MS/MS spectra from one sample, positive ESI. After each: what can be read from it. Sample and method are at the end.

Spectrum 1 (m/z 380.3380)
89.061: 100
195.123: 80 = C8H19O5+
133.086: 35
151.097: 9 = C6H15O4+
363.310: 8 = C20H43O5+ (loss of NH3)
91.970: 6
107.071: 5 = C4H11O3+
57.071: 4 = C4H9+
177.113: 4
71.086: 3
194.803: 3
217.038: 3
280.985: 3
333.347: 3
Result: [M+NH4]+ of C20H42O5; a weak lead is 3,6,9,12-Tetraoxatetracosan-1-ol, CCCCCCCCCCCCOCCOCCOCCOCCO or something close to it. Likely class: Organooxygen compounds. tR 446 s.
Chance of each structure for C20H42O5 [M+NH4]+: 3,6,9,12-Tetraoxatetracosan-1-ol, CCCCCCCCCCCCOCCOCCOCCOCCO, p=69%; 2-[2-[2-(2-dodecan-2-yloxyethoxy)ethoxy]ethoxy]ethanol, CCCCCCCCCCC(C)OCCOCCOCCOCCO, p=9%; 2-[2-[2-(2-dodecan-3-yloxyethoxy)ethoxy]ethoxy]ethanol, CCCCCCCCCC(CC)OCCOCCOCCOCCO, p=6%; other, p=16%

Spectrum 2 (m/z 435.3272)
435.326: 100 = C30H43O2+ precursor
57.071: 34 = C4H9+
219.175: 16 = C15H23O+
407.332: 13 = C29H43O+ (loss of CO)
89.060: 9
201.164: 8 = C15H21+
408.838: 6
53.915: 5
55.906: 5
Result: Tentative composition C30H43O2+. tR 446 s.
Chance of each structure for C30H42O2 [M+H]+: CC(C)(C)C1=CC(=CC=C2C=C(C(C)(C)C)C(=O)C(C(C)(C)C)=C2)C=C(C(C)(C)C)C1=O, p=24%; 1,2-bis(3,5-ditert-butylphenyl)ethane-1,2-dione, CC(C)(C)c1cc(C(=O)C(=O)c2cc(C(C)(C)C)cc(C(C)(C)C)c2)cc(C(C)(C)C)c1, p=7%; other, p=69%

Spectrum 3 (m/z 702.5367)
89.060: 100 = C4H9O2+
133.086: 37 = C6H13O3+
702.536: 21 = C35H76NO12+ precursor
503.304: 20
177.112: 9 = C8H17O4+
87.045: 7 = C4H7O2+
190.954: 4
165.991: 4
99.004: 4
129.122: 4
64.967: 4
65.986: 4
83.964: 3
Result: C35H76NO12+; most likely C35H72O12 as [M+NH4]+. No structure assigned. Likely class: Organooxygen compounds. tR 447 s.
Chance of each structure for C35H72O12 [M+NH4]+: CCCCCCCCCCCCCOCCOCCOCCOCCOCCOCCOCCOCCOCCOCCOCCO, p=46%; CC(C)CCCCCCCCCCOCCOCCOCCOCCOCCOCCOCCOCCOCCOCCOCCO, p=4%; other, p=50%

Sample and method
Instrument: Orbitrap
Run type: pooled QC
